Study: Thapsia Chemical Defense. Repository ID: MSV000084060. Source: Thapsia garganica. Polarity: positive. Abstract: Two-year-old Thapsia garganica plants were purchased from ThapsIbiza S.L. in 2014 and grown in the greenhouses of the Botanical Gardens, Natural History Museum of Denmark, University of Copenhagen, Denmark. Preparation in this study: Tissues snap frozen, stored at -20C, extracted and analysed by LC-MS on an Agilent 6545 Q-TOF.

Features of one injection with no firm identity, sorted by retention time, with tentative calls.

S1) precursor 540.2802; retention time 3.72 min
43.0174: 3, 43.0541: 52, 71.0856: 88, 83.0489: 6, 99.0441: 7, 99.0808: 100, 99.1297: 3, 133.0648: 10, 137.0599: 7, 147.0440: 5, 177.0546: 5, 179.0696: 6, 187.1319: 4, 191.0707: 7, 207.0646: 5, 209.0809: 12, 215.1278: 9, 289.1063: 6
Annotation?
Tentatively Neohelmanthicin C, CC=C(C)C(=O)OC(c1cc(OC)c2c(c1)OCO2)C(C)OC(=O)C(C)(O)C(C)OC(=O)CCCCC or a related isomer (C27H38O10, [M+NH4]+). Class: Benzodioxoles.
Peak formulas, by exact mass: 43.0541: C3H7+ | 71.0856: C5H11+ | 83.0489: C5H7O+ | 99.0441: C5H7O2+ | 99.0808: C6H11O+ | 133.0648: C9H9O+ | 137.0599: C8H9O2+ | 147.0440: C9H7O2+ | 177.0546: C10H9O3+ | 179.0696: C10H11O3+ | 191.0707: C11H11O3+ | 207.0646: C11H11O4+ | 209.0809: C11H13O4+ | 215.1278: C11H19O4+ | 289.1063: C16H17O5+
Possible structures for C27H38O10 [M+NH4]+ (probability): Neohelmanthicin C, CC=C(C)C(=O)OC(c1cc(OC)c2c(c1)OCO2)C(C)OC(=O)C(C)(O)C(C)OC(=O)CCCCC 33% | none of these 67%

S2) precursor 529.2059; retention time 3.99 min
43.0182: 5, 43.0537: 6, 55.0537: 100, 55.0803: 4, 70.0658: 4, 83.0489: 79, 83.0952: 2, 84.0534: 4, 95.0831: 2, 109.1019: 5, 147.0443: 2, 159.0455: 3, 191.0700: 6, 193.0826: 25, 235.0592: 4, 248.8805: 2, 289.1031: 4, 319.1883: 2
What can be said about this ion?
[M+Na]+ of C26H34O10; best candidate, uncertain: Neohelmanthicin A, CC=C(C)C(=O)OC(c1cc(OC)c2c(c1)OCO2)C(C)OC(=O)C(C)(O)C(C)OC(=O)C(C)=CC.
Peak formulas, by exact mass: 43.0182: C2H3O+ | 43.0537: C3H7+ | 55.0537: C4H7+ | 83.0489: C5H7O+ | 109.1019: C8H13+ | 191.0700: C11H11O3+ | 193.0826: C9H14NaO3+
Possible structures for C26H34O10 [M+Na]+ (probability): Neohelmanthicin A, CC=C(C)C(=O)OC(c1cc(OC)c2c(c1)OCO2)C(C)OC(=O)C(C)(O)C(C)OC(=O)C(C)=CC 58% | none of these 42%

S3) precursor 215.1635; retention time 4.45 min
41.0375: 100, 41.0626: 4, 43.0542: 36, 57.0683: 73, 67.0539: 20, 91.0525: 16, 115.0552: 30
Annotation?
Composition C12H23O3+; not identified further. A better scan would help confirm this.
Peak formulas, by exact mass: 41.0375: C3H5+ loss of C9H18O3 | 43.0542: C3H7+ loss of C9H16O3 | 67.0539: C5H7+ loss of C7H16O3
